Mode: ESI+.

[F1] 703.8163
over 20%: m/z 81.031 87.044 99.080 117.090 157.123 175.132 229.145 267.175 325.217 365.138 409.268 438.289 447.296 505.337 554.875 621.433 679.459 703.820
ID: Small ions: 99.080 C6H11O+, 87.044 C4H7O2+. No confident formula. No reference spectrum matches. Retention 10.5 min.

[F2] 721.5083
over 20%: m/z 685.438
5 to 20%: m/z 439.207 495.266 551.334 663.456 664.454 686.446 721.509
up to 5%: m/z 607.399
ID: Tentative composition C44H70N2O4P+. This ion alone may not settle the call. Some main peaks are unassigned, so the spectrum may be mixed. Retention 10.3 min.

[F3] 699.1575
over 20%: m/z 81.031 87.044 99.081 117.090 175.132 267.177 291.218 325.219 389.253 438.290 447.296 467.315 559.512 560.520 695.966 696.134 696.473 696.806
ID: Small ions: 117.090 C6H13O2+, 87.044 C4H7O2+. No confident formula. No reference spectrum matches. Retention 10.5 min.

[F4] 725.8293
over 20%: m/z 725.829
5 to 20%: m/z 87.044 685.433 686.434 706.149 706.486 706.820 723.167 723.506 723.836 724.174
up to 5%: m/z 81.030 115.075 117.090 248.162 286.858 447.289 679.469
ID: Small ions: 117.090 C6H13O2+, 87.044 C4H7O2+. No confident formula. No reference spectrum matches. Retention 10.7 min.

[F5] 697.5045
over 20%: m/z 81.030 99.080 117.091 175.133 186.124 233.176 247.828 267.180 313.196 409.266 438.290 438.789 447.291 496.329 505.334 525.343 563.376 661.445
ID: Small ions: 117.091 C6H13O2+, 99.080 C6H11O+. No confident formula. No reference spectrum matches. Retention 10.6 min.

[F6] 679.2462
over 20%: m/z 337.103 365.136 [C20H19N3O4+•]
5 to 20%: m/z 117.090 [C6H13O2+] 186.124 215.148 247.830 267.177 338.108 366.138 380.249 389.253 409.265 447.295 467.308 505.337 621.419 663.451 677.413
ID: Tentative composition C35H35N8O5S+. A better scan would help confirm this. (p = 0.73). Retention 10.4 min.
Possible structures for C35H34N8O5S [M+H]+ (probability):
13% [C-]#[N+]C(=Cc1cc2c(s1)-c1ccc(N(C)CCOC(=O)NCc3ccc(COc4nc(N)nc5nc[nH]c45)cc3)cc1C2(C)C)C(=O)OC
8% COC(=O)C(C#N)=Cc1cc2c(s1)-c1ccc(N(C)CCOC(=O)NCc3ccc(COc4nc(N)nc5nc[nH]c45)cc3)cc1C2(C)C
79% none of these

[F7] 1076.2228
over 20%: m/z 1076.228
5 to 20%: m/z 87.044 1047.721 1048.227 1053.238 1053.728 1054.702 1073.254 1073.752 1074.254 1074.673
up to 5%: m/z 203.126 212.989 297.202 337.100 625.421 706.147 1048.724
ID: Neutral losses: CO to 1048.227. Small ions: 87.044 C4H7O2+. No confident formula. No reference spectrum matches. Retention 10.7 min.

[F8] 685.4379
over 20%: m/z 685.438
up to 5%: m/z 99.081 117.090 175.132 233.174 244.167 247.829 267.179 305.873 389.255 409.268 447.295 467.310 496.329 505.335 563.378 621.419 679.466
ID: Tentative composition C42H63NaO4P+. This ion alone may not settle the call. Retention 10.3 min.

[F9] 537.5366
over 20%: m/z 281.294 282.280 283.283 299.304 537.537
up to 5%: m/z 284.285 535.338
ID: Composition C34H69N2O2+; not identified further. A better scan would help confirm this. Retention 10.4 min.

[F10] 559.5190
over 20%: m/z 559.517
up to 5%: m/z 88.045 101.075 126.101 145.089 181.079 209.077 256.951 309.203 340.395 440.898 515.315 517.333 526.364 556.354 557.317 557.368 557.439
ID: Tentative composition C34H68N2NaO2+. This ion alone may not settle the call. Retention 10.4 min.

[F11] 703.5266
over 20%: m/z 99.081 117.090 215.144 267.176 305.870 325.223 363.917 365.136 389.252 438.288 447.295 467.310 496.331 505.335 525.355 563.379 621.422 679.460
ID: Tentative composition C44H72NaO5+. This ion alone may not settle the call. Some main peaks are unassigned, so the spectrum may be mixed. Retention 10.6 min.

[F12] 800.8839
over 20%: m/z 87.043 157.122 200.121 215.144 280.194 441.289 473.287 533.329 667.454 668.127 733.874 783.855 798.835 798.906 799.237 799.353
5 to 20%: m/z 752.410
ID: Neutral losses: NH3 to 783.855. Small ions: 157.122 C9H17O2+. No confident formula. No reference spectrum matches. Retention 10.1 min.

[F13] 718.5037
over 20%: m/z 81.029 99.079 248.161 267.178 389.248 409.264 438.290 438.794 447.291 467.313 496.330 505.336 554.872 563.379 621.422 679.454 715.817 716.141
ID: No confident formula. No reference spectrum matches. Retention 10.8 min.

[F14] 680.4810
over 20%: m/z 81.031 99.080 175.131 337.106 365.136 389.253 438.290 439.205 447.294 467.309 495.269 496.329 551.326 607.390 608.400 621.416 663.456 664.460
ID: Tentative composition C42H67NO4P+. A better scan would help confirm this. Retention 10.3 min.

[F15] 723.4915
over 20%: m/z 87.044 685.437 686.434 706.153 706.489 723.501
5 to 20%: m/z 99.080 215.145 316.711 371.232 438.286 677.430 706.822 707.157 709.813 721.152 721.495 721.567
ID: Small ions: 99.080 C6H11O+, 87.044 C4H7O2+. No confident formula. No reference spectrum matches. Retention 10.6 min.

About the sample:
Source: Homo sapiens
Acquired on: maXis
Preparation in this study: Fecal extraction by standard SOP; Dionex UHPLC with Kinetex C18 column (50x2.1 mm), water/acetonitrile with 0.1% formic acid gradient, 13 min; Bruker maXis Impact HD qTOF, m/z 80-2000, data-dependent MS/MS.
Sample: material: feces
Dataset: Danone fermentation study
Keywords: fecal, fermentation, fermented foods
MassIVE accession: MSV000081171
